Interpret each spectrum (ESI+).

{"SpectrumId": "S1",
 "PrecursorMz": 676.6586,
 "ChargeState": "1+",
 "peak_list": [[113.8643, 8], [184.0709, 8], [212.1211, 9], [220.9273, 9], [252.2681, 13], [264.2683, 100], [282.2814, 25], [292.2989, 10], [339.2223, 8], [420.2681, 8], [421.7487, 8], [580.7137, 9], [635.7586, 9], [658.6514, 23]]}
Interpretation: Best ion formula, uncertain: C44H86NO3+. Another ion of the same compound would help confirm this. Estimated probability 0.84. Retention 25.2 min.
Assigned peaks: 252.2681 C17H34N+; 264.2683 C18H34N+; 292.2989 C20H38N+; 658.6514 C44H84NO2+ (H2O lost)

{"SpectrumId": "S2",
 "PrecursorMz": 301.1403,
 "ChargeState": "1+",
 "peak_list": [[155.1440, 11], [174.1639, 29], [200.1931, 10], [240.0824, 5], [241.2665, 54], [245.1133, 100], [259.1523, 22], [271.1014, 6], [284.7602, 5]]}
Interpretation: Ion C16H22NaO4+, likely [M+Na]+ of C16H22O4; structure open. Retention 26.4 min.

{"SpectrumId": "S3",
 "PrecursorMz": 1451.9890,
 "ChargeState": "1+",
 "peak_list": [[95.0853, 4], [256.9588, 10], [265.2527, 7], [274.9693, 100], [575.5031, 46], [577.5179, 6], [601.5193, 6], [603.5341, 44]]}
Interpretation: Ion C79H146NaO17P2+, likely [M+Na]+ of C79H146O17P2; structure open. Class: Glycerophospholipids. Estimated probability 0.79. Retention 25.3 min.
Assigned peaks: 95.0853 C7H11+; 256.9588 C3H8NaO8P2+; 265.2527 C18H33O+; 274.9693 C3H10NaO9P2+

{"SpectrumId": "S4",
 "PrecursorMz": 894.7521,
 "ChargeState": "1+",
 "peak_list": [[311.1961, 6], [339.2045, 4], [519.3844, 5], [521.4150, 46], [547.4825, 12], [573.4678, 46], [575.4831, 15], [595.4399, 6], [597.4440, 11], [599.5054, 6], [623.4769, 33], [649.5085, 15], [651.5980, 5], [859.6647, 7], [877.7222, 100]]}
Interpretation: Best ion formula, uncertain: C57H100NO6+. Retention 26.5 min.

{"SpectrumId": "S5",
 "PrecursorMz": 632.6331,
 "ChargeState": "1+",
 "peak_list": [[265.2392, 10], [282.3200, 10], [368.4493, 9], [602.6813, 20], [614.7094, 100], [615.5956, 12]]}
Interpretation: Ion formula C42H82NO2+; adduct and structure open. A better scan would help confirm this. Some main peaks are unassigned, so the spectrum may be mixed. Retention 25.2 min.

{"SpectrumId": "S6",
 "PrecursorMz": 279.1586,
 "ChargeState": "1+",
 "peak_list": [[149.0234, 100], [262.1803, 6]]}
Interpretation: Ion C16H23O4+, likely [M+H]+ of C16H22O4; structure open. Class: Benzene and substituted derivatives. Estimated probability 0.87. Retention 25.5 min.
Candidates for C16H22O4 [M+H]+, with the chance of each: Diisobutyl phthalate, CC(C)COC(=O)c1ccccc1C(=O)OCC(C)C 29%; Dibutyl phthalate, CCCCOC(=O)c1ccccc1C(=O)OCCCC 7%; Octyl hydrogen phthalate, CCCCCCCCOC(=O)c1ccccc1C(=O)O 5%; none of these 59%
Assigned peaks: 149.0234 C8H5O3+ (C8H18O lost)

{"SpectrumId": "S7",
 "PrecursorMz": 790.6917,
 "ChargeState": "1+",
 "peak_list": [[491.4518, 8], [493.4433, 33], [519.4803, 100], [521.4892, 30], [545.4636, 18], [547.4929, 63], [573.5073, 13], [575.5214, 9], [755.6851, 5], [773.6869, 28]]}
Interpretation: Best ion formula, uncertain: C49H92NO6+. Retention 26.0 min.

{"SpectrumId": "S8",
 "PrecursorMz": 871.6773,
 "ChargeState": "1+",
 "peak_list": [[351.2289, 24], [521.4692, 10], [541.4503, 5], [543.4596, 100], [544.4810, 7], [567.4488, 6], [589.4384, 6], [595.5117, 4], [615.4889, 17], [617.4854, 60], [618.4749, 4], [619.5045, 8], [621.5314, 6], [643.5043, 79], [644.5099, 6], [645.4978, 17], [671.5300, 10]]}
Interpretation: Ion formula C55H92NaO6+; adduct and structure open. A better scan would help confirm this. Retention 26.2 min.

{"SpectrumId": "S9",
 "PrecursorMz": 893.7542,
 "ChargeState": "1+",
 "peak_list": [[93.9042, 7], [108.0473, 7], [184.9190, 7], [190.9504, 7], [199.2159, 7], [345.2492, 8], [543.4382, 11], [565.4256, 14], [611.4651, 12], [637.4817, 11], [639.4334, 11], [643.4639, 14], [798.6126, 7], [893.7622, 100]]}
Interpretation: Ion formula C53H101N2O8+; adduct and structure open. Another ion of the same compound would help confirm this. Retention 25.5 min.

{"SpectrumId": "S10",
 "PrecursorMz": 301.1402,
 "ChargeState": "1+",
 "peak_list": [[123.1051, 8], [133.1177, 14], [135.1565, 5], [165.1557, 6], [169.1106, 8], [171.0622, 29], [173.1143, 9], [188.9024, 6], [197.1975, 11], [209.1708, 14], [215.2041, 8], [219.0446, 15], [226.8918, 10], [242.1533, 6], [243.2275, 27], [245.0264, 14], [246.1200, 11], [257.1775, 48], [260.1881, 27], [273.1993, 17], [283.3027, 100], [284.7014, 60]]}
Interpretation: Best ion formula, uncertain: C16H22NaO4+. A better scan would help confirm this. Retention 25.1 min.

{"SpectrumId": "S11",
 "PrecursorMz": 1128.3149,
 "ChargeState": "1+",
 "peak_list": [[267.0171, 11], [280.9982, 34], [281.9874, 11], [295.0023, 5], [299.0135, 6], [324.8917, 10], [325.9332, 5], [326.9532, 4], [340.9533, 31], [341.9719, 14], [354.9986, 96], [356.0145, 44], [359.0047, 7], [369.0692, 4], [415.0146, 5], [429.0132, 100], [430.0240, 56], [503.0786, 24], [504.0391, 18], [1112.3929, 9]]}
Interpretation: Reads as siloxane background ion. A better scan would help confirm this. Estimated probability 0.93. Retention 25.4 min.

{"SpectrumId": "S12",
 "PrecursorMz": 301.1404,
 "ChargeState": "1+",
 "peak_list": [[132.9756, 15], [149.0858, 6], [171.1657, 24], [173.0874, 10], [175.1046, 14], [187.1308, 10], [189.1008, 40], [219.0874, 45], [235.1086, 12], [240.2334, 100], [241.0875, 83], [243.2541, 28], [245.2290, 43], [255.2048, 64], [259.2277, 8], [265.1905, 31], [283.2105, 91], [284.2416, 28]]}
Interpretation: Best ion formula, uncertain: C16H22NaO4+. A better scan would help confirm this. Retention 25.5 min.

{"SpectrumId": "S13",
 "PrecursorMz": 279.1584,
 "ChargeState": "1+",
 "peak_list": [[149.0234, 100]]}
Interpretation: Ion C16H23O4+, likely [M+H]+ of C16H22O4; structure open. Estimated probability 0.81. Retention 25.1 min.
Candidates for C16H22O4 [M+H]+, with the chance of each: Dibutyl phthalate, CCCCOC(=O)c1ccccc1C(=O)OCCCC 27%; Diisobutyl phthalate, CC(C)COC(=O)c1ccccc1C(=O)OCC(C)C 7%; Octyl hydrogen phthalate, CCCCCCCCOC(=O)c1ccccc1C(=O)O 7%; none of these 59%
Assigned peaks: 149.0234 C8H5O3+ (C8H18O lost)

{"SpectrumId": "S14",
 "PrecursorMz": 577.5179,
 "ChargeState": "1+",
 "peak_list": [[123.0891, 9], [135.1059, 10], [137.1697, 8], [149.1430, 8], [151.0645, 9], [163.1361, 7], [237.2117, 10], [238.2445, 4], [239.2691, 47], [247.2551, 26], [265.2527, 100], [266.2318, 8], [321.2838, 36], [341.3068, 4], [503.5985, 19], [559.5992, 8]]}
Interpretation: Best ion formula, uncertain: C37H69O4+. Retention 25.7 min.

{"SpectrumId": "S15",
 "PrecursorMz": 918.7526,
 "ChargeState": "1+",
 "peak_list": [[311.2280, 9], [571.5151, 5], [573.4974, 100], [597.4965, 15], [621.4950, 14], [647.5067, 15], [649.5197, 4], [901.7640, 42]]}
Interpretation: Best ion formula, uncertain: C59H100NO6+. Class: Glycerolipids. A better scan would help confirm this. Estimated probability 0.88. Retention 26.3 min.
Assigned peaks: 621.4950 C37H67NO6+•; 649.5197 C43H69O4+

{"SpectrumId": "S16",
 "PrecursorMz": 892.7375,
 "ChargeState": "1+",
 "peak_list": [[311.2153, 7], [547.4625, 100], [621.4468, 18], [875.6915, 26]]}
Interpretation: Ion formula C57H98NO6+; adduct and structure open. Retention 26.1 min.

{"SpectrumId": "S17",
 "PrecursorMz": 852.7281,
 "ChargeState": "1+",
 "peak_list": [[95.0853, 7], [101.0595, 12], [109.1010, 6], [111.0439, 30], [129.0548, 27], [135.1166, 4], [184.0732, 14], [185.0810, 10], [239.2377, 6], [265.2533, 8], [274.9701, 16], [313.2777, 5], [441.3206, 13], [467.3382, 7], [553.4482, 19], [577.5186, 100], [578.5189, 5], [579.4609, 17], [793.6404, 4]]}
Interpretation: Best ion formula, uncertain: C51H98NO8+. Retention 25.6 min.
Assigned peaks: 95.0853 C7H11+; 101.0595 C5H9O2+; 109.1010 C8H13+; 111.0439 C6H7O2+; 129.0548 C6H9O3+; 135.1166 C10H15+; 184.0732 C9H12O4+•; 185.0810 C9H13O4+; 239.2377 C16H31O+; 265.2533 C18H33O+; 441.3206 C25H45O6+; 467.3382 C27H47O6+; 553.4482 C33H61O6+; 577.5186 C37H69O4+; 579.4609 C35H63O6+

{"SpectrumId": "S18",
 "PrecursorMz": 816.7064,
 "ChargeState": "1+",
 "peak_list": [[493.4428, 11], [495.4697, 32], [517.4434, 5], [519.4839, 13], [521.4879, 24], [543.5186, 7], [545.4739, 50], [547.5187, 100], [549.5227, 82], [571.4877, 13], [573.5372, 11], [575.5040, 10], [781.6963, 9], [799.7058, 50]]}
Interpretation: Best ion formula, uncertain: C51H94NO6+. Retention 26.4 min.

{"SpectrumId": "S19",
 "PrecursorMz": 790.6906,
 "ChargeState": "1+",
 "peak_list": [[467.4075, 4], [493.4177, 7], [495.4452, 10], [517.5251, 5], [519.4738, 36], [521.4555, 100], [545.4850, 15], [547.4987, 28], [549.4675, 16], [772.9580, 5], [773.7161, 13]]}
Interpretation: Best ion formula, uncertain: C49H92NO6+. Retention 26.2 min.

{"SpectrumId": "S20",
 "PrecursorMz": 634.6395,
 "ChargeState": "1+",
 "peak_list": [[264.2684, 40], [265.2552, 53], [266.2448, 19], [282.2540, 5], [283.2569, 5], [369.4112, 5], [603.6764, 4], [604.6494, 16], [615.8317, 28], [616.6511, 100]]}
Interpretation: Best ion formula, uncertain: C42H82NO2+. The selected precursor is its M+2 isotope peak. Retention 25.2 min.

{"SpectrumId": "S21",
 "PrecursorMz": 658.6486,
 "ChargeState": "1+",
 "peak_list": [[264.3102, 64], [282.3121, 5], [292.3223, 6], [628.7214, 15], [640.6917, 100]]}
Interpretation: Ion formula C44H84NO2+; adduct and structure open. A better scan would help confirm this. Some main peaks are unassigned, so the spectrum may be mixed. Retention 25.2 min.

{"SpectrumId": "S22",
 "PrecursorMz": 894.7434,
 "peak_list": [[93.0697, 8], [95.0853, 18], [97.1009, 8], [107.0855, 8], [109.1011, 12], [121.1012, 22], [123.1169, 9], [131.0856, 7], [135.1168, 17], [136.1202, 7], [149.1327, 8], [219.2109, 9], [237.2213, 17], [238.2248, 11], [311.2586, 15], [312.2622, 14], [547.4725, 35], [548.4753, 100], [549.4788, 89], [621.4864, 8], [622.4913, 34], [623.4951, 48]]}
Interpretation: Ion formula C57H98NO6+; adduct and structure open. The selected precursor is its M+2 isotope peak. Retention 26.2 min.

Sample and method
Organism: Homo sapiens
Mass spectrometer: LTQ Orbitrap Velos
Run details: material: cultured cells (lipid extract); time: 48 h post infection; treatment: Zika virus infection; method: positive ion mode lipidomics, LC-MS/MS; strain: Huh7 cell line
Project: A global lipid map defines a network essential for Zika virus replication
